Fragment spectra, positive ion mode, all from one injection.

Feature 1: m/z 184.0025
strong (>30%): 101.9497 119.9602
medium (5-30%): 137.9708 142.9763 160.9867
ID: Reads as inorganic or metal-containing ion. tR 56 s.

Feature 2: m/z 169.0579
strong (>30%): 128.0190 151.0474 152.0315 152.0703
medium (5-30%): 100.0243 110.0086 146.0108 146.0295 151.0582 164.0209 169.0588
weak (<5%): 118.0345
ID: [M+Na]+ of C5H10N2O3, probably Glutamine, NC(=O)CCC(N)C(=O)O. Class: Carboxylic acids and derivatives. tR 56 s.
Fragment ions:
- 151.0474 C5H8N2NaO2+ loss of H2O
- 152.0315 C5H7NNaO3+ loss of NH3
- 169.0588 C5H10N2NaO3+ (precursor)
Ranked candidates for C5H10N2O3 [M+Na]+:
- 87% Glutamine, NC(=O)CCC(N)C(=O)O
- 13% not listed

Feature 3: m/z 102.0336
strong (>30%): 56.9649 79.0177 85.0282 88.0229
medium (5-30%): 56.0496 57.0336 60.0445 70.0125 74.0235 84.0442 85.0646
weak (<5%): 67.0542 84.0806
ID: No confident formula. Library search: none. tR 57 s.

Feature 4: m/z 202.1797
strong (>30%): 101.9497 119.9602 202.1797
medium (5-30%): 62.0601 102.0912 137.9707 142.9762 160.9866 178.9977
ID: The ion is C11H24NO2+. Some main peaks are unassigned, so the spectrum may be mixed. tR 58 s.

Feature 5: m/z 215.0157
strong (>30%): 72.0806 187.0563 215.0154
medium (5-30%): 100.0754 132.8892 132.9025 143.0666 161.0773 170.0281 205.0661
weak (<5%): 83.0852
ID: No confident formula. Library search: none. tR 59 s.

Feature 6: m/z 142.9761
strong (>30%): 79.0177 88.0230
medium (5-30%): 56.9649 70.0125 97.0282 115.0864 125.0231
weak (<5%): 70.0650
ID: No confident formula. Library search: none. tR 68 s.

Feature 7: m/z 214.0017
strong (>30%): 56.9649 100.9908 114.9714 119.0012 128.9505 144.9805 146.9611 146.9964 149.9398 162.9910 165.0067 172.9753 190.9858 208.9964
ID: Reads as inorganic or metal-containing ion. tR 68 s.

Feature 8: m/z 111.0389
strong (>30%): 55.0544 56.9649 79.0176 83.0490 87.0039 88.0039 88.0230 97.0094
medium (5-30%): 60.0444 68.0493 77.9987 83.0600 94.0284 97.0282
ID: Low-mass fragments fit 60.0444 C2H6NO+. No confident formula. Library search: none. tR 69 s.

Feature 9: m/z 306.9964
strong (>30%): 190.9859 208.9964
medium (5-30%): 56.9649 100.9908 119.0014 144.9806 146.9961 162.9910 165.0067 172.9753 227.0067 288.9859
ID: Likely calcium adduct ion: CaC8H11O10+. tR 70 s.

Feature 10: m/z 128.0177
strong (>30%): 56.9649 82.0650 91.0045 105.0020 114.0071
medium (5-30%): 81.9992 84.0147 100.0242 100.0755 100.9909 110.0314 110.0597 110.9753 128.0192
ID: No confident formula. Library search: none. tR 71 s.

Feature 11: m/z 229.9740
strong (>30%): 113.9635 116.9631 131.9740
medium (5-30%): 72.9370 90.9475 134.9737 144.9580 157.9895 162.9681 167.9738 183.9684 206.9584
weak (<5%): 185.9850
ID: Reads as inorganic or metal-containing ion. tR 72 s.

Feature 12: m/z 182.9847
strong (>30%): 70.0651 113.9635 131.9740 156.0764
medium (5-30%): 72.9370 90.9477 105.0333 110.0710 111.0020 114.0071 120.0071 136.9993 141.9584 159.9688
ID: Reads as inorganic or metal-containing ion. This scan alone may not settle the call. tR 73 s.

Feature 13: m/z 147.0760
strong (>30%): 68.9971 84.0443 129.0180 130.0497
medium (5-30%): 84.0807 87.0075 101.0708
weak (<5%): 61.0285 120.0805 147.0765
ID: [M+H]+ of C5H10N2O3, probably Glutamine, NC(=O)CCC(N)C(=O)O. Class: Carboxylic acids and derivatives. tR 74 s.
Fragment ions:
- 61.0285 C2H5O2+ loss of C3H6N2O
- 68.9971 C3HO2+ loss of C2H10N2O
- 84.0443 C4H6NO+ loss of CH5NO2
- 87.0075 C3H3O3+ loss of C2H8N2
- 101.0708 C4H9N2O+ loss of CH2O2
- 130.0497 C5H8NO3+ loss of NH3
- 147.0765 C5H11N2O3+ (precursor)
Ranked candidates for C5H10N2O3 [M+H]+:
- 82% Glutamine, NC(=O)CCC(N)C(=O)O
- 4% [(1R)-1,4-diamino-4-oxobutyl] formate, NC(=O)CCC(N)OC=O
- 14% not listed

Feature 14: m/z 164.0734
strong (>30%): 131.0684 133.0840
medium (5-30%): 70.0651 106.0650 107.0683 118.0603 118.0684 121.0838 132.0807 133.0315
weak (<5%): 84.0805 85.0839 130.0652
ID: The ion is C6H14NO2S+. tR 75 s.

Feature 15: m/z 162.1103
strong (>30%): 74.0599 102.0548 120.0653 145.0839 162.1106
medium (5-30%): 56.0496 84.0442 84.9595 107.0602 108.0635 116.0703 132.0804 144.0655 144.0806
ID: The ion is C10H13N2+. What was isolated is the M+1 isotope of that ion. tR 75 s.

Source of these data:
Source: Nicotiana benthamiana
Mass spectrometer: Q Exactive
Preparation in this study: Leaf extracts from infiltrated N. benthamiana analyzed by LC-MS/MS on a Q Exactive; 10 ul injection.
Genotype: expressing PmOMT4
Material: leaf
Treatment: no labeled substrate
Title: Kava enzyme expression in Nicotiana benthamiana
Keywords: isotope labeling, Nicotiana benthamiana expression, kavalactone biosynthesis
